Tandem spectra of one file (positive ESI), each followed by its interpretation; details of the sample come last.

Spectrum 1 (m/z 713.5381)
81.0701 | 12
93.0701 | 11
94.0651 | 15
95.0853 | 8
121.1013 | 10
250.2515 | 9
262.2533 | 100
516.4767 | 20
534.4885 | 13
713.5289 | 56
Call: By mass alone: 95.0853 C7H11+, 94.0651 C6H8N+, 93.0701 C7H9+, 81.0701 C6H9+. It comes off at 730 s.

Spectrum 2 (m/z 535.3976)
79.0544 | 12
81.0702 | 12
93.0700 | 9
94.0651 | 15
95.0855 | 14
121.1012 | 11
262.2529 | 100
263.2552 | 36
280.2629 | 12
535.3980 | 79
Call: By mass alone: 95.0855 C7H11+, 94.0651 C6H8N+, 93.0700 C7H9+, 81.0702 C6H9+, 79.0544 C6H7+. It comes off at 733 s.

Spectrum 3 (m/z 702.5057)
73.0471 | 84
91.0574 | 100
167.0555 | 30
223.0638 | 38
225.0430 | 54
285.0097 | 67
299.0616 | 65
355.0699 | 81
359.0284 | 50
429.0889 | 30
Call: Likely siloxane background ion. (p = 0.95). It comes off at 737 s.

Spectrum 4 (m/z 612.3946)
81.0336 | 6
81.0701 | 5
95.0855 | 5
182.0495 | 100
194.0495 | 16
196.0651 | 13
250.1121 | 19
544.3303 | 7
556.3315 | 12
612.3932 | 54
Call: Tentative formulas, best first: C33H60NO5P2+ (score 0.18, explains 96%). Neutral losses: C4H8 to 556.3315. By mass alone: 81.0701 C6H9+, 81.0336 C5H5O+. It comes off at 724 s.

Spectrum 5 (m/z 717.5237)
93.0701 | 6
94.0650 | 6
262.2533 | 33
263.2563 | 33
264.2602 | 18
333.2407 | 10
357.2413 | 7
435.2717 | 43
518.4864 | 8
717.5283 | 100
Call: By mass alone: 94.0650 C6H8N+, 93.0701 C7H9+. It comes off at 723 s.

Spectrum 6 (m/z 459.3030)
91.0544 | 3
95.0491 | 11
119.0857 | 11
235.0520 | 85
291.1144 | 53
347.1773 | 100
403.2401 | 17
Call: Ion C28H44O3P+, likely [M+H]+ of C28H43O3P; structure open. Class: Benzene and substituted derivatives. (p = 0.88). It comes off at 716 s.
Fragment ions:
- 119.0857 C9H11+
- 235.0520 C12H12O3P+
- 291.1144 C16H20O3P+
- 347.1773 C20H28O3P+
- 403.2401 C24H36O3P+
Structure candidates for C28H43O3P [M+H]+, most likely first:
- bis(2,4-ditert-butylphenyl) hydrogen phosphite, CC(C)(C)c1ccc(OP(O)Oc2ccc(C(C)(C)C)cc2C(C)(C)C)c(C(C)(C)C)c1 0.30
- bis(3,5-ditert-butylphenyl) hydrogen phosphite, CC(C)(C)c1cc(OP(O)Oc2cc(C(C)(C)C)cc(C(C)(C)C)c2)cc(C(C)(C)C)c1 0.03
- bis(3,4-ditert-butylphenyl) hydrogen phosphite, CC(C)(C)c1ccc(OP(O)Oc2ccc(C(C)(C)C)c(C(C)(C)C)c2)cc1C(C)(C)C 0.03
- not listed 0.64

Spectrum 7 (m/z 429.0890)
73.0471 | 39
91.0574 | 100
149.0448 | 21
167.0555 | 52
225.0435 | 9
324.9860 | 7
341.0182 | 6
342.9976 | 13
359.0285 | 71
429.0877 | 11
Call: Likely siloxane background ion. (p = 0.95). It comes off at 738 s.

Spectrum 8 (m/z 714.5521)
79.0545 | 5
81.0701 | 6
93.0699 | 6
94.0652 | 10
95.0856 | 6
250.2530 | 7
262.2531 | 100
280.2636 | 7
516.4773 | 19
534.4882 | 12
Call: Ion C40H76NO9+, likely [M+H]+ of C40H75NO9; structure open. Class: Sphingolipids. (p = 0.98). It comes off at 723 s.
Fragment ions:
- 79.0545 C6H7+
- 81.0701 C6H9+
- 93.0699 C7H9+
- 94.0652 C6H8N+
- 95.0856 C7H11+
- 250.2530 C17H32N+
- 262.2531 C18H32N+
- 280.2636 C18H34NO+
- 516.4773 C34H62NO2+
- 534.4882 C34H64NO3+

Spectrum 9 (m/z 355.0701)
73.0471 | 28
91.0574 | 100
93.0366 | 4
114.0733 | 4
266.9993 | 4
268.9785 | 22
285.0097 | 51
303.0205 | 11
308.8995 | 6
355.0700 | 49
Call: Likely siloxane background ion. (p = 0.95). It comes off at 738 s.

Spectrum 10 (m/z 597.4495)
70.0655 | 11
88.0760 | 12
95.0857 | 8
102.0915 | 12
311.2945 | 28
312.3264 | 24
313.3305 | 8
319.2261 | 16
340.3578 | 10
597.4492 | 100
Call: By mass alone: 102.0915 C5H12NO+, 95.0857 C7H11+, 88.0760 C4H10NO+, 70.0655 C4H8N+. It comes off at 726 s.

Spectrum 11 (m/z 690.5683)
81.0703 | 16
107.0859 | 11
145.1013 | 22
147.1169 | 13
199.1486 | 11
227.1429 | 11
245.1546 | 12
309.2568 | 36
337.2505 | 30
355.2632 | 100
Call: Ion C42H76NO6+, likely [M+NH4]+ of C42H72O6; structure open. (p = 0.78). It comes off at 750 s.
Fragment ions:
- 81.0703 C6H9+
- 107.0859 C8H11+
- 145.1013 C11H13+
- 147.1169 C11H15+
- 199.1486 C15H19+
- 227.1429 C16H19O+
- 245.1546 C16H21O2+
- 309.2568 C23H33+
- 355.2632 C24H35O2+
Structure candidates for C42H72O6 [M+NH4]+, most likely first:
- CCCCCCCCC=CCCCCCCCC(=O)OC1CCC2(C)C(C1)CC(O)C1C2CC(O)C2(C)C(C(C)CCC(=O)O)CCC12 0.12
- CCCCCCC(O)CCCCCCCCCCC(=O)OC1CCC2(C)C(CCC3C2CC(=O)C2(C)C(C(C)CCC(=O)O)CCC32)C1 (in silico) 0.05
- not listed 0.83

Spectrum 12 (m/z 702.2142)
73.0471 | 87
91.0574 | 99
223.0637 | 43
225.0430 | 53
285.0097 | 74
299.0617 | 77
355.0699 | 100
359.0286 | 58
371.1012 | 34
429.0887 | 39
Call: Likely siloxane background ion. (p = 0.95). It comes off at 738 s.

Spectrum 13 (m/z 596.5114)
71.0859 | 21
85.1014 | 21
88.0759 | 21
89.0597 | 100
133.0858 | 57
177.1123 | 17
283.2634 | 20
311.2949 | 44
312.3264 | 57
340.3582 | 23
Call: Ion formula probably C32H70NO8+. (p = 0.77). It comes off at 717 s.
Fragment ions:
- 71.0859 C5H11+
- 85.1014 C6H13+
- 283.2634 C18H35O2+
- 311.2949 C20H39O2+
- 312.3264 C20H42NO+

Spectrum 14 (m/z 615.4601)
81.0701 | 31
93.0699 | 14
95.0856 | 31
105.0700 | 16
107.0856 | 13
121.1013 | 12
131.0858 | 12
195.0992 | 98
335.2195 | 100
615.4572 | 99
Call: Ion formula probably C36H64NaO6+. (p = 0.80). It comes off at 719 s.
Fragment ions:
- 81.0701 C6H9+
- 93.0699 C7H9+
- 95.0856 C7H11+
- 105.0700 C8H9+
- 107.0856 C8H11+
- 131.0858 C10H11+
- 195.0992 C9H16NaO3+
- 335.2195 C18H32NaO4+
- 615.4572 C36H64NaO6+ (precursor)

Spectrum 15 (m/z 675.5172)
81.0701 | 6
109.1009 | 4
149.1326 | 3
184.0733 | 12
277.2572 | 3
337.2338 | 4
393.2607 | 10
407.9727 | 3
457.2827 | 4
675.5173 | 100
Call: By mass alone: 149.1326 C11H17+, 109.1009 C8H13+, 81.0701 C6H9+. It comes off at 743 s.

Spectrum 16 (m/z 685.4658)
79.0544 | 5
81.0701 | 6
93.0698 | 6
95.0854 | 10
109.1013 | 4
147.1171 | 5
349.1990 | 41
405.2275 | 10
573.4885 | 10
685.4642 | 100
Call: Tentative formulas, best first: C39H66NaO8+ (score 0.55, explains 80%). Top candidate: [M+Na]+ of C39H66O8. If C39H66NaO8+: peaks explained: 573.4885 C37H65O4+, 405.2275 C23H33O6+, 349.1990 C18H30NaO5+, 147.1171 C11H15+, 109.1013 C8H13+, 95.0854 C7H11+, 93.0698 C7H9+, 81.0701 C6H9+, 79.0544 C6H7+. It comes off at 741 s.

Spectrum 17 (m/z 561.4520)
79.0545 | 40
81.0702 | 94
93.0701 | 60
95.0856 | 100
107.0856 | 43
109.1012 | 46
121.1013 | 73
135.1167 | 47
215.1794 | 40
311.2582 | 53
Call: Ion formula probably C35H61O5+. It comes off at 732 s.
Fragment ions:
- 79.0545 C6H7+
- 81.0702 C6H9+
- 93.0701 C7H9+
- 95.0856 C7H11+
- 107.0856 C8H11+
- 109.1012 C8H13+
- 215.1794 C16H23+
- 311.2582 C19H35O3+

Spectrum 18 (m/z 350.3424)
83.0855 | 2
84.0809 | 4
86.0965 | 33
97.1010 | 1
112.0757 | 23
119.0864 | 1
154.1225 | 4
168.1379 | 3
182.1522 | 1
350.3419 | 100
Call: Ion C23H44NO+, likely [M+H]+ of C23H43NO; structure open. (p = 0.86). It comes off at 718 s.
Fragment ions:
- 83.0855 C6H11+
- 84.0809 C5H10N+
- 86.0965 C5H12N+
- 112.0757 C6H10NO+
- 154.1225 C9H16NO+
- 168.1379 C10H18NO+
- 350.3419 C23H44NO+ (precursor)

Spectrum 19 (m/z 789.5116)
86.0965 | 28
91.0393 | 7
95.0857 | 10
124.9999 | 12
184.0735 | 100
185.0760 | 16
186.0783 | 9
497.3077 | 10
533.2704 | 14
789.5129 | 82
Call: By mass alone: 95.0857 C7H11+, 91.0393 C3H7O3+, 86.0965 C5H12N+. It comes off at 714 s.

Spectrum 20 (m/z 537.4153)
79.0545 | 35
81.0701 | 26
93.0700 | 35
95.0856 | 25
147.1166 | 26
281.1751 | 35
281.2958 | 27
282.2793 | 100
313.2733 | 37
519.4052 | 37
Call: Ion C32H57O6+, likely [M+H]+ of C32H56O6; structure open. (p = 0.72). It comes off at 732 s.
Fragment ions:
- 79.0545 C6H7+
- 81.0701 C6H9+
- 93.0700 C7H9+
- 95.0856 C7H11+
- 147.1166 C11H15+
- 281.1751 C16H25O4+
- 313.2733 C19H37O3+
- 519.4052 C32H55O5+

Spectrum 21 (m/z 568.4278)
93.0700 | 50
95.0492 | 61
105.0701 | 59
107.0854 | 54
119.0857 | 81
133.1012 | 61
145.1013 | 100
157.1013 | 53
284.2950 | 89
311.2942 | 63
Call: By mass alone: 157.1013 C12H13+, 145.1013 C11H13+, 119.0857 C9H11+, 107.0854 C8H11+, 105.0701 C8H9+, 95.0492 C6H7O+, 93.0700 C7H9+. It comes off at 711 s.

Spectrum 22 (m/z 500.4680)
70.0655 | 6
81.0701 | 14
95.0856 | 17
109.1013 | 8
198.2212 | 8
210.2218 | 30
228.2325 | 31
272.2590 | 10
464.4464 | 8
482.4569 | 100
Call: Tentatively the lipid Cer 30:0;O3 (C30H61NO4, [M+H]+). (p = 0.50). It comes off at 746 s.
Fragment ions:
- 70.0655 C4H8N+
- 81.0701 C6H9+
- 95.0856 C7H11+
- 109.1013 C8H13+
- 198.2212 C13H28N+
- 210.2218 C14H28N+
- 228.2325 C14H30NO+
- 272.2590 C16H34NO2+
- 464.4464 C30H58NO2+
- 482.4569 C30H60NO3+

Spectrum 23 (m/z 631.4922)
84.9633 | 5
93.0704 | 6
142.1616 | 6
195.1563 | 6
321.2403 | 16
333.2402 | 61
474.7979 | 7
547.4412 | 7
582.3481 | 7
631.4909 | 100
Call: Ion formula probably C37H68NaO6+. (p = 0.66). It comes off at 716 s.
Fragment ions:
- 93.0704 C7H9+
- 321.2403 C18H34NaO3+
- 333.2402 C19H34NaO3+
- 631.4909 C37H68NaO6+ (precursor)

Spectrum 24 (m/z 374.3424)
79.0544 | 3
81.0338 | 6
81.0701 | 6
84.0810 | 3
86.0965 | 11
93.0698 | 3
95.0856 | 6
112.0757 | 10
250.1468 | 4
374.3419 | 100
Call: Ion C25H44NO+, likely [M+H]+ of C25H43NO; structure open. (p = 0.97). It comes off at 734 s.
Fragment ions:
- 79.0544 C6H7+
- 81.0338 C5H5O+
- 81.0701 C6H9+
- 84.0810 C5H10N+
- 86.0965 C5H12N+
- 93.0698 C7H9+
- 95.0856 C7H11+
- 112.0757 C6H10NO+
- 374.3419 C25H44NO+ (precursor)

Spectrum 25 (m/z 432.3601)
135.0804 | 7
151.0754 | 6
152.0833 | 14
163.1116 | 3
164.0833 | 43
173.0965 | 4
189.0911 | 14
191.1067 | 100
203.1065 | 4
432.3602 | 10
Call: Tentative formulas, best first: C26H46N3O2+ (score 0.49, explains 100%). By mass alone: 151.0754 C9H11O2+, 135.0804 C9H11O+. It comes off at 711 s.

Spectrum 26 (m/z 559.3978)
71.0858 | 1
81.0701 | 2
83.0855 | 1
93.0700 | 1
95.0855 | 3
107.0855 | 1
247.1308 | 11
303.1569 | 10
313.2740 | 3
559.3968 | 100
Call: Ion formula probably C32H56NaO6+. It comes off at 734 s.
Fragment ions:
- 71.0858 C5H11+
- 81.0701 C6H9+
- 83.0855 C6H11+
- 93.0700 C7H9+
- 95.0855 C7H11+
- 107.0855 C8H11+
- 247.1308 C13H20NaO3+
- 303.1569 C16H24NaO4+
- 313.2740 C19H37O3+
- 559.3968 C32H56NaO6+ (precursor)

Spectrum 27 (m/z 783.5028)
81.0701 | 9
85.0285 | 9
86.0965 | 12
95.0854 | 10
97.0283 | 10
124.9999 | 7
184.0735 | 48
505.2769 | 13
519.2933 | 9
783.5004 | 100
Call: By mass alone: 97.0283 C5H5O2+, 95.0854 C7H11+, 86.0965 C5H12N+, 85.0285 C4H5O2+, 81.0701 C6H9+. It comes off at 727 s.

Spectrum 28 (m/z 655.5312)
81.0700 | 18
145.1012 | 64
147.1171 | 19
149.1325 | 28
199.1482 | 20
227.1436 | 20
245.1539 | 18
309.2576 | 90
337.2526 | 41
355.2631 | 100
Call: Ion C42H71O5+, likely [M+H]+ of C42H70O5; structure open. (p = 0.86). It comes off at 750 s.
Fragment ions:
- 81.0700 C6H9+
- 145.1012 C11H13+
- 147.1171 C11H15+
- 149.1325 C11H17+
- 199.1482 C15H19+
- 227.1436 C16H19O+
- 245.1539 C16H21O2+
- 309.2576 C23H33+
- 337.2526 C24H33O+
- 355.2631 C24H35O2+
Structure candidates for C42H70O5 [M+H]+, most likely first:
- 12-keto lithocholic acid-oleic acid, CCCCCCCCC=CCCCCCCCC(=O)OC1CCC2(C)C(CCC3C2CC(=O)C2(C)C(C(C)CCC(=O)O)CCC32)C1 (in silico) 0.15
- not listed 0.85

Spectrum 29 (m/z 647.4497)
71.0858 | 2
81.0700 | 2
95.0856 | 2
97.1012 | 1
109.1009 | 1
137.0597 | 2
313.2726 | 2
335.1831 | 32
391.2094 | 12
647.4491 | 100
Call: Ion C36H64NaO8+, likely [M+Na]+ of C36H64O8; structure open. (p = 0.76). It comes off at 712 s.
Fragment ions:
- 71.0858 C5H11+
- 81.0700 C6H9+
- 95.0856 C7H11+
- 109.1009 C8H13+
- 137.0597 C8H9O2+
- 335.1831 C17H28NaO5+
- 391.2094 C20H32NaO6+
- 647.4491 C36H64NaO8+ (precursor)

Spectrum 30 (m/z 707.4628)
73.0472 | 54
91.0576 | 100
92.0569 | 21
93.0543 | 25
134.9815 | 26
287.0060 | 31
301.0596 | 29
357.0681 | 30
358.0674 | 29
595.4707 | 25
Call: By mass alone: 93.0543 C3H9O3+. It comes off at 737 s.

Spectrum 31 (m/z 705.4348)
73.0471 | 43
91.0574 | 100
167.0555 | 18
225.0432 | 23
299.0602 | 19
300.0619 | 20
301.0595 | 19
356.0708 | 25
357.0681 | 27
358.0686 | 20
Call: Not annotated. It comes off at 736 s.

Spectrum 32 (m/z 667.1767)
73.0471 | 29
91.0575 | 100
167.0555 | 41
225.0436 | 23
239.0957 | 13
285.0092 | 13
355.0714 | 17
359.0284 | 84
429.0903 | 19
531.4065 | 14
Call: Likely siloxane background ion. (p = 0.95). It comes off at 738 s.

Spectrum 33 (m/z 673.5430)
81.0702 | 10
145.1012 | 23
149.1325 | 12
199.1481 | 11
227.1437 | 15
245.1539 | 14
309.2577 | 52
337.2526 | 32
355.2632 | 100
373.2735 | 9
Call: Ion C42H73O6+, likely [M+H]+ of C42H72O6; structure open. (p = 0.77). It comes off at 749 s.
Fragment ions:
- 81.0702 C6H9+
- 145.1012 C11H13+
- 149.1325 C11H17+
- 199.1481 C15H19+
- 227.1437 C16H19O+
- 245.1539 C16H21O2+
- 309.2577 C23H33+
- 337.2526 C24H33O+
- 355.2632 C24H35O2+
- 373.2735 C24H37O3+
Structure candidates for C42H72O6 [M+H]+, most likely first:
- CCCCCCC(O)CCCCCCCCCCC(=O)OC1CCC2(C)C(CCC3C2CC(=O)C2(C)C(C(C)CCC(=O)O)CCC32)C1 (in silico) 0.09
- CCCCCCCCC=CCCCCCCCC(=O)OC1CCC2(C)C(C1)CC(O)C1C2CC(O)C2(C)C(C(C)CCC(=O)O)CCC12 0.03
- not listed 0.88

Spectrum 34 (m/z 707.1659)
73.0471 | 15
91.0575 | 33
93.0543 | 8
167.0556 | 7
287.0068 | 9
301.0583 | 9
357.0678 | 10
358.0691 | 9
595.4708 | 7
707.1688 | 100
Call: By mass alone: 93.0543 C3H9O3+. It comes off at 738 s.

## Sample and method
Organisms in the study include: Homo sapiens, Solanum lycopersicum
MS platform: Q Exactive
Method: C18-RTshift chromatography, positive mode, Q Exactive
Group: mixture percent fecal 1_fecal 2_tomato_serum: 40_20_20_20
Material: mixture of extracts
Extract: 70/30 methanol/water, SPE
Title: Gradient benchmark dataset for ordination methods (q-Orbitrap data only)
